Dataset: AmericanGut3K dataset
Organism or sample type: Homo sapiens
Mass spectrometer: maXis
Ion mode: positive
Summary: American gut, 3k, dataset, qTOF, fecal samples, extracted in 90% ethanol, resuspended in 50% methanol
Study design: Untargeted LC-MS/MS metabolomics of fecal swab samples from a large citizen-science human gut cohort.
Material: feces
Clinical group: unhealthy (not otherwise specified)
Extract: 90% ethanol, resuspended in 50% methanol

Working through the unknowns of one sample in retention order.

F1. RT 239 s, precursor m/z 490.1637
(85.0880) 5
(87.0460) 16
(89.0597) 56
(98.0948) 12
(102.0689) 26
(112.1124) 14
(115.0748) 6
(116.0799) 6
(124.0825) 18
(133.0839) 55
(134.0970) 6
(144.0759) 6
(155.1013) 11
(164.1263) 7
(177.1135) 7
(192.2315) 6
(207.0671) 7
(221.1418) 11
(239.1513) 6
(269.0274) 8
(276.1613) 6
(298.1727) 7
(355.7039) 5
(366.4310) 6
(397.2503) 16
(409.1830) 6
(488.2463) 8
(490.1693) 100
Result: By mass alone: 144.0759 C5H10N3O2+, 134.0970 C9H12N+, 112.1124 C7H14N+, 89.0597 C4H9O2+. Often a marker: 89.0597 (polyethylene glycol unit); isomers are possible.

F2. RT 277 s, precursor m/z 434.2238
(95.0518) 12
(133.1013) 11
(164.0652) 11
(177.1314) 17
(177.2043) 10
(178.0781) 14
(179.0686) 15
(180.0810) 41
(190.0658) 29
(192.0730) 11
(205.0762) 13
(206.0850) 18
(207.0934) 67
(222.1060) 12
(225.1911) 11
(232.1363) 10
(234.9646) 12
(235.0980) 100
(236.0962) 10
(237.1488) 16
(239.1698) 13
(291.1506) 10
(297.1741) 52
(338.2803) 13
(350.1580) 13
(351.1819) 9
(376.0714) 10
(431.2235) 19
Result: Unassigned.

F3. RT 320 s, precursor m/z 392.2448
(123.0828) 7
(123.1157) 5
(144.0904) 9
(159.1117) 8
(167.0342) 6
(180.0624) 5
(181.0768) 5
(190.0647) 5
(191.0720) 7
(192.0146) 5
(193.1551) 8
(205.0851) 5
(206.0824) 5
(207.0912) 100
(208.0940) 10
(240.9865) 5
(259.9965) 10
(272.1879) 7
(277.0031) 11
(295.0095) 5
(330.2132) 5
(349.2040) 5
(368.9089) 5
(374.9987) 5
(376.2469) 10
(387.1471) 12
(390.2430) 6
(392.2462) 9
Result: Tentative composition C23H30N5O+. Confidence 0.55.
Assigned peaks: 123.1157 C9H15+; 181.0768 C12H9N2+; 190.0647 C14H8N+; 207.0912 C14H11N2+; 392.2462 precursor
Chance of each structure for C23H29N5O [M+H]+: CCCCC(=O)N(Cc1ccc(-c2ccccc2-c2nn[nH]n2)cc1)CC(C)C: 0.38; something else: 0.62

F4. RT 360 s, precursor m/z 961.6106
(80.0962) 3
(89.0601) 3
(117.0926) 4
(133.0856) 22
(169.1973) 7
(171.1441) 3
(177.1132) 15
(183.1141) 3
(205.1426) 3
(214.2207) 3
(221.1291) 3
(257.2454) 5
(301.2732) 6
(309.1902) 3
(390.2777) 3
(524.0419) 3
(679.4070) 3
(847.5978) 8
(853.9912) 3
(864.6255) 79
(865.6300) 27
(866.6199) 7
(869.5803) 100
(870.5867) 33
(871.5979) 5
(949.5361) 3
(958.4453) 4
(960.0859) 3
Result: Tentative composition C46H93N2O14P2+. What was isolated is the M+2 isotope of that ion.

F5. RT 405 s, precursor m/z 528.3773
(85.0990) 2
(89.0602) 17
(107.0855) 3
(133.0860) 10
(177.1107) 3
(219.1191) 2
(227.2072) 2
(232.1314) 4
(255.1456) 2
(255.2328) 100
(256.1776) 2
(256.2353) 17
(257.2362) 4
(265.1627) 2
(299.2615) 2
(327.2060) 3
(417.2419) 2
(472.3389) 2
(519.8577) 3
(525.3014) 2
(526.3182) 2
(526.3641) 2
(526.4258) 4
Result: By mass alone: 89.0602 C4H9O2+. Often a marker: 89.0602 (polyethylene glycol unit); isomers are possible.
